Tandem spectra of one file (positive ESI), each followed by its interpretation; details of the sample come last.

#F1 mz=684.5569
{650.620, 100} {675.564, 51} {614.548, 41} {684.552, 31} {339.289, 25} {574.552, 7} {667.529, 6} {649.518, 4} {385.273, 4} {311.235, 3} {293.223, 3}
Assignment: The ion is C43H74NO5+. Much of the strong signal is not assigned to this ion. RT = 7.5 min

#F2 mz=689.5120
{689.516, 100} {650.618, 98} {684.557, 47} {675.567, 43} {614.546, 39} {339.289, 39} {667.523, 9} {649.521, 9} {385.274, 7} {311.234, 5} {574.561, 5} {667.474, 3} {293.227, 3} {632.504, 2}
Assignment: The ion is C43H70NaO5+. Another ion of the same compound would help confirm this. Much of the strong signal is not assigned to this ion. RT = 7.5 min

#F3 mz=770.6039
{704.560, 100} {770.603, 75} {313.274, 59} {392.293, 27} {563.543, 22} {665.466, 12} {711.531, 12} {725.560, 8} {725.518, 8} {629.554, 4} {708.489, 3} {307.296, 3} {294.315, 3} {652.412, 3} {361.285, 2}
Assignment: Tentatively the lipid PC O-34:0 (C42H86NO7P, [M+Na]+). Another ion of the same compound would help confirm this. Confidence 0.68. RT = 7.5 min.
Annotated peaks: m/z 313.274 C19H37O3+; m/z 711.531 C39H77NaO7P+ (C3H9N lost); m/z 770.603 C42H86NNaO7P+ precursor

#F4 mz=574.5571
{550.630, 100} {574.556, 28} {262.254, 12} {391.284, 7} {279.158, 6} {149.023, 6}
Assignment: The ion is C38H72NO2+. This scan alone may not settle the call. Much of the strong signal is not assigned to this ion. RT = 7.6 min

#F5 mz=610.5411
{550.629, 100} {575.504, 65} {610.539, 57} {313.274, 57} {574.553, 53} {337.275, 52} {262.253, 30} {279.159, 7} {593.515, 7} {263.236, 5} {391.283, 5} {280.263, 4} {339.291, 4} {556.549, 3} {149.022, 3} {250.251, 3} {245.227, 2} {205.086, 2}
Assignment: The ion is C37H72NO5+. Class: Glycerolipids. Confidence 0.98. RT = 7.6 min.
Annotated peaks: m/z 262.253 C18H32N+; m/z 263.236 C18H31O+; m/z 279.159 C16H23O4+; m/z 313.274 C19H37O3+; m/z 337.275 C21H37O3+; m/z 575.504 C37H67O4+ (H2O + NH3 lost); m/z 593.515 C37H69O5+ (NH3 lost); m/z 610.539 C37H72NO5+ precursor

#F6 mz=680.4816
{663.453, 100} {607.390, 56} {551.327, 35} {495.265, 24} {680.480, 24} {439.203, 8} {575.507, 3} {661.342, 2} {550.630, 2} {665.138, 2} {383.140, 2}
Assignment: Likely Tris(2,4-di-tert-butylphenyl)phosphate, CC(C)(C)c1ccc(OP(=O)(Oc2ccc(C(C)(C)C)cc2C(C)(C)C)Oc2ccc(C(C)(C)C)cc2C(C)(C)C)c(C(C)(C)C)c1 (C42H63O4P, [M+NH4]+). Class: Organic phosphoric acids and derivatives. Confidence 0.73. RT = 7.6 min.
Structure candidates for C42H63O4P [M+NH4]+, most likely first: Tris(2,4-di-tert-butylphenyl)phosphate, CC(C)(C)c1ccc(OP(=O)(Oc2ccc(C(C)(C)C)cc2C(C)(C)C)Oc2ccc(C(C)(C)C)cc2C(C)(C)C)c(C(C)(C)C)c1: 0.73; tris(3,5-ditert-butylphenyl) phosphate, CC(C)(C)c1cc(OP(=O)(Oc2cc(C(C)(C)C)cc(C(C)(C)C)c2)Oc2cc(C(C)(C)C)cc(C(C)(C)C)c2)cc(C(C)(C)C)c1: 0.04; something else: 0.23
Annotated peaks: m/z 439.203 C26H32O4P+; m/z 495.265 C30H40O4P+ (C12H27N lost); m/z 551.327 C34H48O4P+ (C8H19N lost); m/z 607.390 C38H56O4P+ (C4H11N lost); m/z 663.453 C42H64O4P+ (NH3 lost); m/z 680.480 C42H67NO4P+ precursor

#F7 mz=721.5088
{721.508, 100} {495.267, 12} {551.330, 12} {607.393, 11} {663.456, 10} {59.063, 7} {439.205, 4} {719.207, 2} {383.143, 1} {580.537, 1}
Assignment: Ion formula probably C44H70N2O4P+. Another ion of the same compound would help confirm this. Confidence 0.79. RT = 7.6 min.
Annotated peaks: m/z 439.205 C26H32O4P+; m/z 495.267 C30H40O4P+; m/z 551.330 C34H48O4P+ (C10H22N2 lost); m/z 663.456 C42H64O4P+ (C2H6N2 lost); m/z 721.508 C44H70N2O4P+ precursor

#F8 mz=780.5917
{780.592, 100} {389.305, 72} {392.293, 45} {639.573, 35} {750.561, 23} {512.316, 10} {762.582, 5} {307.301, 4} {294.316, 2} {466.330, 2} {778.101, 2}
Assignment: Tentatively the lipid PE O-40:5 (C45H82NO7P, [M+H]+). Confidence 0.52. RT = 7.6 min.
Annotated peaks: m/z 307.301 C21H39O+; m/z 389.305 C25H41O3+; m/z 512.316 C27H47NO6P+; m/z 639.573 C43H75O3+ (C2H8NO4P lost); m/z 762.582 C45H81NO6P+ (H2O lost); m/z 780.592 C45H83NO7P+ precursor

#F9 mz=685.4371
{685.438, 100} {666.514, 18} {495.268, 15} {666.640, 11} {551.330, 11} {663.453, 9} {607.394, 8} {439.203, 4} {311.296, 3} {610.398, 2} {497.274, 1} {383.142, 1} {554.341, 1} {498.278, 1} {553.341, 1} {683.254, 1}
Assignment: The ion is C42H63NaO4P+. Another ion of the same compound would help confirm this. RT = 7.6 min

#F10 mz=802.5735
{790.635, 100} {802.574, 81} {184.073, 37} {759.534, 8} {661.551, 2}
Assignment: Ion formula probably C45H82NNaO7P+. Another ion of the same compound would help confirm this. RT = 7.6 min

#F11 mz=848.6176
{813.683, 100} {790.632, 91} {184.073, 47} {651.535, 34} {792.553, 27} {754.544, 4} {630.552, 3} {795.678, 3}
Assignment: Ion formula probably C49H87NO8P+. RT = 7.6 min

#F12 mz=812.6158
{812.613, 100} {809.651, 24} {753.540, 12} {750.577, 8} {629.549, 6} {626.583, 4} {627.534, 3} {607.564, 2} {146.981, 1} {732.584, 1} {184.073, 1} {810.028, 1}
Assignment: The ion is C44H88NNaO8P+. Class: Glycerophospholipids. Confidence 0.96. RT = 7.6 min.
Annotated peaks: m/z 146.981 C2H5NaO4P+; m/z 753.540 C41H79NaO8P+ (C3H9N lost); m/z 812.613 C44H88NNaO8P+ precursor

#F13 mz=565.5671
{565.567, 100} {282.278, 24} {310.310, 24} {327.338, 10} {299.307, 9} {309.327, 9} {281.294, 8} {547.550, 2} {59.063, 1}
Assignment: [M+H]+ of C36H72N2O2; probably N-[2-(hexadecanoylamino)ethyl]octadecanamide, CCCCCCCCCCCCCCCCCC(=O)NCCNC(=O)CCCCCCCCCCCCCCC or a near isomer. Confidence 0.73. RT = 7.7 min.
Structure candidates for C36H72N2O2 [M+H]+, most likely first: N-[2-(hexadecanoylamino)ethyl]octadecanamide, CCCCCCCCCCCCCCCCCC(=O)NCCNC(=O)CCCCCCCCCCCCCCC: 0.73; something else: 0.27
Annotated peaks: m/z 281.294 C18H37N2+; m/z 282.278 C18H36NO+; m/z 299.307 C18H39N2O+; m/z 309.327 C20H41N2+; m/z 310.310 C20H40NO+; m/z 327.338 C20H43N2O+; m/z 565.567 C36H73N2O2+ precursor

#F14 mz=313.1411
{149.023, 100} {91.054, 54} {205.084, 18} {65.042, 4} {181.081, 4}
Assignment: [M+H]+ of C19H20O4; probably Benzyl butyl phthalate, CCCCOC(=O)c1ccccc1C(=O)OCc1ccccc1 or a near isomer. Class: Benzene and substituted derivatives. Confidence 0.81. RT = 7.7 min.
Structure candidates for C19H20O4 [M+H]+, most likely first: Benzyl butyl phthalate, CCCCOC(=O)c1ccccc1C(=O)OCc1ccccc1: 0.45; something else: 0.55
Annotated peaks: m/z 91.054 C7H7+; m/z 149.023 C8H5O3+ (C11H16O lost)

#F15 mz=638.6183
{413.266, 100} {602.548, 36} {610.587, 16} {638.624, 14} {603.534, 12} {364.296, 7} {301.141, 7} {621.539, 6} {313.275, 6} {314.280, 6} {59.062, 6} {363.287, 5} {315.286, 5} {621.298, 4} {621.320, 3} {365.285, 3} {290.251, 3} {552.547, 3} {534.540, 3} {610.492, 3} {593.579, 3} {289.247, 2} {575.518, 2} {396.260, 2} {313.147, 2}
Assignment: Reads as inorganic or metal-containing ion. This scan alone may not settle the call. Confidence 0.78. RT = 7.7 min

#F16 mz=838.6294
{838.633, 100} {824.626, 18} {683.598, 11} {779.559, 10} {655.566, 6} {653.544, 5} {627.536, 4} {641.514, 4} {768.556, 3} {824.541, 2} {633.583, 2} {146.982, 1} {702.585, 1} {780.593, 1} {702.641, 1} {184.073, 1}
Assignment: Ion formula probably C46H90NNaO8P+. Another ion of the same compound would help confirm this. Confidence 0.78. RT = 7.7 min.
Annotated peaks: m/z 146.982 C2H5NaO4P+; m/z 627.536 C39H72NaO4+; m/z 768.556 C41H80NNaO8P+ (C5H10 lost); m/z 779.559 C43H81NaO8P+ (C3H9N lost); m/z 838.633 C46H90NNaO8P+ precursor

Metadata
Run type: pooled QC
Method: QTOF positive mode
Title: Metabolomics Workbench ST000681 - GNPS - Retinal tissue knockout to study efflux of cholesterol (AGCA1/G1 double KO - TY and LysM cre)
